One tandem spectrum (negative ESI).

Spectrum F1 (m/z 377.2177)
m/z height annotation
59.0140 100 C2H3O2-
113.0609 66 C6H9O2-
73.0291 49 C3H5O2-
57.0345 47 C3H5O-
116.9846 42
97.0662 41 C6H9O-
Annotation: Best ion formula, uncertain: C18H33O8-. (p = 0.87) The spectrum may be mixed. Elutes at 637 s. Energy setting: 30.

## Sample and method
Species: Caenorhabditis elegans
MS platform: Thermo Orbitrap ID-X Tribrid
Preparation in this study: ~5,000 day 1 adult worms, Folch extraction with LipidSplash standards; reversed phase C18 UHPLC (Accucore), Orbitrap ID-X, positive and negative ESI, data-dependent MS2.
Genotype: osm-8(dr170) mutant
Medium: NGM plates with OP50, 51 mM NaCl
Time: day 1 adult
Method: negative mode lipidomics, C18
Material: whole worms (day 1 adults)
Project: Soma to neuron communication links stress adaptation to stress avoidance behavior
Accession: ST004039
